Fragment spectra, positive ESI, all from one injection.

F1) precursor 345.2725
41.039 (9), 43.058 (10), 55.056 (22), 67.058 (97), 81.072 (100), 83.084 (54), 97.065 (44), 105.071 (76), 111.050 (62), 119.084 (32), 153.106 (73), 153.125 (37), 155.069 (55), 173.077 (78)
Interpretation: Small ions: 105.071 C8H9+, 55.056 C4H7+, 41.039 C3H5+. Observed at 386 s.

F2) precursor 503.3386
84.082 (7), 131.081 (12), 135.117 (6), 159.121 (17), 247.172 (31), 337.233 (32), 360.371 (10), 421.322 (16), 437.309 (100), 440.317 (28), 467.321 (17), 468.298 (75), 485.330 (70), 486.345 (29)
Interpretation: Neutral losses: H2O to 485.330, 2 H2O to 467.321. Small ions: 135.117 C10H15+, 84.082 C5H10N+. Observed at 383 s.

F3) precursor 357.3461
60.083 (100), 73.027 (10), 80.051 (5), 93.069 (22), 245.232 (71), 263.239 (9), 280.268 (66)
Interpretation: Best ion formula, uncertain: C21H45N2O2+. Some main peaks are unassigned, so the spectrum may be mixed. Observed at 408 s.

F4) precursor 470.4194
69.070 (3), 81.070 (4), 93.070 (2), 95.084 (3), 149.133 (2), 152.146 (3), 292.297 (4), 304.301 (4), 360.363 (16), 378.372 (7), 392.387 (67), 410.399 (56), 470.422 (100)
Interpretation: Likely formula C28H55NO4 ([M+H]+, ion C28H56NO4+). Observed at 383 s.
Assigned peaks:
470.422 C28H56NO4+ precursor
410.399 C26H52NO2+ loss of C2H4O2
392.387 C26H50NO+ loss of C2H6O3
378.372 C25H48NO+ loss of C3H8O3
360.363 C25H46N+
81.070 C6H9+
69.070 C5H9+

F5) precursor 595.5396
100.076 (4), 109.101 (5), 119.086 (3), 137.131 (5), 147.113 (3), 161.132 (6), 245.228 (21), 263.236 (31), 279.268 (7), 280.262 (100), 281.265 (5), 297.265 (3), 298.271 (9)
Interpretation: Best ion formula, uncertain: C36H71N2O4+. Observed at 399 s.
Assigned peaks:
280.262 C18H34NO+
279.268 C19H35O+
263.236 C18H31O+
245.228 C18H29+
161.132 C12H17+
137.131 C10H17+
109.101 C8H13+
100.076 C5H10NO+

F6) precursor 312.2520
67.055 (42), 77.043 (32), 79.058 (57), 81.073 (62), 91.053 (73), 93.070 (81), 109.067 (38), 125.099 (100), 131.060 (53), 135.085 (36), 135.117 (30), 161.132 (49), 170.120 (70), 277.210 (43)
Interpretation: Ion formula C18H34NO3+; adduct and structure open. A better scan would help confirm this. Some main peaks are unassigned, so the spectrum may be mixed. Observed at 400 s.

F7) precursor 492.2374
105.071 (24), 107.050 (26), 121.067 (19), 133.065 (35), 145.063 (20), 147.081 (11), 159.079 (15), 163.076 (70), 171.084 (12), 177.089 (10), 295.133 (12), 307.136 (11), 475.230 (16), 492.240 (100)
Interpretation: Likely formula C29H30O6 ([M+NH4]+, ion C29H34NO6+). Observed at 402 s.
Assigned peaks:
492.240 C29H34NO6+ precursor
295.133 C19H19O3+
163.076 C10H11O2+
159.079 C11H11O+
147.081 C10H11O+
133.065 C9H9O+
107.050 C7H7O+
105.071 C8H9+
Chance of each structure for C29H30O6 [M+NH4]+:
c1ccc(OCC2CO2)c(Cc2cccc(Cc3ccccc3OCC3CO3)c2OCC2CO2)c1 0.09
CC(c1ccc(OCC2CO2)cc1)(c1ccc(OCC2CO2)cc1)c1ccc(OCC2CO2)cc1 0.06
c1cc(OCC2CO2)ccc1Cc1ccc(Cc2ccc(OCC3CO3)cc2)c(OCC2CO2)c1 0.04
not listed 0.81

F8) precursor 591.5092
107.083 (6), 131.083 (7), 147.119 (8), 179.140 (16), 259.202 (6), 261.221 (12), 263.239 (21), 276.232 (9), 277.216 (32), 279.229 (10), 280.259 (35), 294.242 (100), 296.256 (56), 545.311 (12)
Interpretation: Best ion formula, uncertain: C36H67N2O4+. Another ion of the same compound would help confirm this. Observed at 399 s.
Assigned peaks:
296.256 C18H34NO2+
294.242 C18H32NO2+
279.229 C13H31N2O4+
277.216 C18H29O2+
276.232 C18H30NO+
263.239 C18H31O+
261.221 C18H29O+
259.202 C13H27N2O3+
179.140 C7H19N2O3+
131.083 C5H11N2O2+
107.083 C3H11N2O2+

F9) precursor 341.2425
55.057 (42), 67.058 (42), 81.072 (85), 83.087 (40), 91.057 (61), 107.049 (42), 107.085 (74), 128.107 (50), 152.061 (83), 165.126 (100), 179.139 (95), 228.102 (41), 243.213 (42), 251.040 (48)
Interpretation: Small ions: 107.085 C8H11+, 83.087 C6H11+. Observed at 400 s.

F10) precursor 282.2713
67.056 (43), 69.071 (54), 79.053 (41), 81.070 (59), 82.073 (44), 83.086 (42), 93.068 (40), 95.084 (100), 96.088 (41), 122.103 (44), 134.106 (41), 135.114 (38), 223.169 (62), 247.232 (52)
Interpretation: Small ions: 69.071 C5H9+. Observed at 408 s.

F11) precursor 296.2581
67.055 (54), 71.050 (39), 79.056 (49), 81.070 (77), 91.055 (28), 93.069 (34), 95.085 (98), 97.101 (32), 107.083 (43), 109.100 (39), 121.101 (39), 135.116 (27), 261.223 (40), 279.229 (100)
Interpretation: Ion formula C18H34NO2+; adduct and structure open. Observed at 398 s.
Assigned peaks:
261.223 C18H29O+ loss of H2O + NH3
135.116 C10H15+
121.101 C9H13+
109.100 C8H13+
97.101 C7H13+
95.085 C7H11+
93.069 C7H9+
91.055 C7H7+
81.070 C6H9+
79.056 C6H7+
71.050 C4H7O+
67.055 C5H7+

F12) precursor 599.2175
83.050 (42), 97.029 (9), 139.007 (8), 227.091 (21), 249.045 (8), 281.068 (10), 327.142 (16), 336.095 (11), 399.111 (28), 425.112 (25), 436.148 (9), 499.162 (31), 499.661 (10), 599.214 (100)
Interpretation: Small ions: 83.050 C5H7O+. Observed at 392 s.

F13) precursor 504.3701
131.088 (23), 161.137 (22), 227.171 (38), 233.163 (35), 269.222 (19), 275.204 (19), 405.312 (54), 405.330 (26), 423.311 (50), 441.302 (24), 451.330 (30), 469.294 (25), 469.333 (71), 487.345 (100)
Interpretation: Best ion formula, uncertain: C30H50NO5+. Observed at 394 s.
Assigned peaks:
487.345 C30H47O5+ loss of NH3
469.333 C30H45O4+ loss of H2O + NH3
441.302 C28H41O4+ loss of C2H9NO
423.311 C25H43O5+ loss of C5H7N
405.312 C29H41O+ loss of CH9NO4

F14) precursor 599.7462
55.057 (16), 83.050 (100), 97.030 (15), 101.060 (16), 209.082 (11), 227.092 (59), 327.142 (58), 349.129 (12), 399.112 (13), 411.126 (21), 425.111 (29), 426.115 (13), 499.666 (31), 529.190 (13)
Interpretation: Small ions: 97.030 C5H5O2+, 83.050 C5H7O+. Observed at 392 s.

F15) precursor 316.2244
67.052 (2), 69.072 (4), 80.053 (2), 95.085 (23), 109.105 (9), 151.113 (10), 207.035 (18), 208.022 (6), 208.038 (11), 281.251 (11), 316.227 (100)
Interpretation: Ion formula C18H31NNaO2+; adduct and structure open. Another ion of the same compound would help confirm this. Observed at 397 s.

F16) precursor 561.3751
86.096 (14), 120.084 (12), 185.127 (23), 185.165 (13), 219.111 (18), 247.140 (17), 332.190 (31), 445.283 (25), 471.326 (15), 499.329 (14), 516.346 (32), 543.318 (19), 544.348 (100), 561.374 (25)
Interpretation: Best ion formula, uncertain: C29H49N6O5+. Class: Carboxylic acids and derivatives. Observed at 385 s.
Assigned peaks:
561.374 C29H49N6O5+ precursor
544.348 C29H46N5O5+ loss of NH3
499.329 C28H43N4O4+ loss of CH6N2O
445.283 C24H37N4O4+
332.190 C13H26N5O5+
247.140 C9H19N4O4+
185.165 C10H21N2O+
86.096 C5H12N+

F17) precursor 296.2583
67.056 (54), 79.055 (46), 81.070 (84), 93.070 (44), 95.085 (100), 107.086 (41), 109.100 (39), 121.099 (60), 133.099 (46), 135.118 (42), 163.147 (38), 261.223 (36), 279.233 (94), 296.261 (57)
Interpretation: Best ion formula, uncertain: C18H34NO2+. Observed at 395 s.
Assigned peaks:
296.261 C18H34NO2+ precursor
279.233 C18H31O2+ loss of NH3
261.223 C18H29O+ loss of H2O + NH3
163.147 C12H19+
135.118 C10H15+
109.100 C8H13+
107.086 C8H11+
95.085 C7H11+
93.070 C7H9+
81.070 C6H9+
79.055 C6H7+

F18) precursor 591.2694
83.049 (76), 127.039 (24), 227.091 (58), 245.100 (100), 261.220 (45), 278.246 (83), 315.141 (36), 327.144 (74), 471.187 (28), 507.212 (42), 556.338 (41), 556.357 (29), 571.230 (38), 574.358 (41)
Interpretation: Not annotated. Observed at 385 s.

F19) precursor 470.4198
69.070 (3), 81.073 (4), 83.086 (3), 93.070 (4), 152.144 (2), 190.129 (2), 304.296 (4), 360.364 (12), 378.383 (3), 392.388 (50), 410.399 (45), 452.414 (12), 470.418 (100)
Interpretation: Likely formula C28H55NO4 ([M+H]+, ion C28H56NO4+). Observed at 387 s.
Assigned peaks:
470.418 C28H56NO4+ precursor
452.414 C28H54NO3+ loss of H2O
410.399 C26H52NO2+ loss of C2H4O2
392.388 C26H50NO+ loss of C2H6O3
360.364 C25H46N+
93.070 C7H9+
83.086 C6H11+
69.070 C5H9+

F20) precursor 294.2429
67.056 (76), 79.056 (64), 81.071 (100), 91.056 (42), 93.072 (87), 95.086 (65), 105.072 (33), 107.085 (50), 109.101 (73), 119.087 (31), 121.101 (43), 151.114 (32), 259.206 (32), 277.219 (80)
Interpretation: Ion formula C18H32NO2+; adduct and structure open. A better scan would help confirm this. Observed at 402 s.

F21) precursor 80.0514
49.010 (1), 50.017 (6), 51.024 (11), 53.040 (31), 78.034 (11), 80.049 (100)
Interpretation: Ion formula C5H6N+; adduct and structure open. Observed at 395 s.

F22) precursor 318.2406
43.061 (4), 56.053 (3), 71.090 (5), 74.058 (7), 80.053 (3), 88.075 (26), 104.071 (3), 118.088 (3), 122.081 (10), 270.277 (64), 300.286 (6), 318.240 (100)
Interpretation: Ion formula C18H33NNaO2+; adduct and structure open. Another ion of the same compound would help confirm this. Observed at 402 s.

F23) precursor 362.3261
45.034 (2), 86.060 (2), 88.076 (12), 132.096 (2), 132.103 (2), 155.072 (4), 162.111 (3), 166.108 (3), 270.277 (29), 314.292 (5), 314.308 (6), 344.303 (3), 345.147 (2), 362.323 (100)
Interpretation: Candidate ion formulas, none certain: C20H44NO4+ (68% of fragment height). If C20H44NO4+: peaks explained: 314.308 C19H40NO2+, 270.277 C17H36NO+, 166.108 C6H16NO4+, 162.111 C7H16NO3+, 45.034 C2H5O+. Observed at 399 s.

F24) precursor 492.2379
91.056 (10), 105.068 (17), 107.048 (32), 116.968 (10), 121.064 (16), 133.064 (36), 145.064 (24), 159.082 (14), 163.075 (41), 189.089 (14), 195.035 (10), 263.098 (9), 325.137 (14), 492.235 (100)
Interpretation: Likely formula C29H30O6 ([M+NH4]+, ion C29H34NO6+). Observed at 401 s.
Assigned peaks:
492.235 C29H34NO6+ precursor
163.075 C10H11O2+
159.082 C11H11O+
145.064 C10H9O+
133.064 C9H9O+
121.064 C8H9O+
107.048 C7H7O+
105.068 C8H9+
Chance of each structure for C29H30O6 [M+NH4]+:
c1ccc(OCC2CO2)c(Cc2cccc(Cc3ccccc3OCC3CO3)c2OCC2CO2)c1 0.09
CC(c1ccc(OCC2CO2)cc1)(c1ccc(OCC2CO2)cc1)c1ccc(OCC2CO2)cc1 0.06
c1cc(OCC2CO2)ccc1Cc1ccc(Cc2ccc(OCC3CO3)cc2)c(OCC2CO2)c1 0.04
not listed 0.81

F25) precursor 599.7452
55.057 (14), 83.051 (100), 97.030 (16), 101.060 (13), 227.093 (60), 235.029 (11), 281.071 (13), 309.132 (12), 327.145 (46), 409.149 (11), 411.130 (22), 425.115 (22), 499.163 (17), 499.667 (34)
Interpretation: Small ions: 97.030 C5H5O2+, 83.051 C5H7O+. Observed at 389 s.

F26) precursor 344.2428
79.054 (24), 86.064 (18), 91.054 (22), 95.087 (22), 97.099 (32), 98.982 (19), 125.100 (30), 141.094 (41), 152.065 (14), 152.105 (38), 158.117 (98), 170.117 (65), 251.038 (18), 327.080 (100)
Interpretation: Best ion formula, uncertain: C18H34NO5+. Some main peaks are unassigned, so the spectrum may be mixed. Observed at 386 s.

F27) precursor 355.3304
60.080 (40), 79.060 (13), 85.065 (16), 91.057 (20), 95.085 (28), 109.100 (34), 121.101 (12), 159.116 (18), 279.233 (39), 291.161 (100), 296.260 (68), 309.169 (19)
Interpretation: Best ion formula, uncertain: C21H43N2O2+. A better scan would help confirm this. Observed at 405 s.
Assigned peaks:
296.260 C18H34NO2+ loss of C3H9N
159.116 C12H15+
121.101 C9H13+
109.100 C8H13+
95.085 C7H11+
85.065 C5H9O+
60.080 C3H10N+

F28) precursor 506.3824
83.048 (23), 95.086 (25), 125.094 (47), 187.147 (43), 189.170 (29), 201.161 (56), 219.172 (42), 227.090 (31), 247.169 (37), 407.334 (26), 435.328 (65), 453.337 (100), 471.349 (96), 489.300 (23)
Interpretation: Best ion formula, uncertain: C30H52NO5+. Observed at 392 s.
Assigned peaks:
471.349 C30H47O4+ loss of H2O + NH3
453.337 C30H45O3+ loss of 2 H2O + NH3
435.328 C30H43O2+ loss of H9NO3
407.334 C29H43O+ loss of CH9NO4
247.169 C16H23O2+
227.090 C11H15O5+
219.172 C15H23O+
187.147 C14H19+
95.086 C7H11+
83.048 C5H7O+

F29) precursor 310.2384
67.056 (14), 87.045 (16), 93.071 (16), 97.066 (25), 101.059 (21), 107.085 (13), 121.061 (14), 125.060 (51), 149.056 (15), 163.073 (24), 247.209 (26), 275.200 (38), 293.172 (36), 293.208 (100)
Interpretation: Best ion formula, uncertain: C18H32NO3+. Observed at 403 s.

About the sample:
Source given for the study: unidentified soil organisms
MS platform: TripleTOF 5600
Study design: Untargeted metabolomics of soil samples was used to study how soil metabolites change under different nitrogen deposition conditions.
Method: positive mode, TripleTOF 5600
Material: soil
Study: Nitrogen deposition soil samples
Tags: untargeted soil metabolomics
Accession: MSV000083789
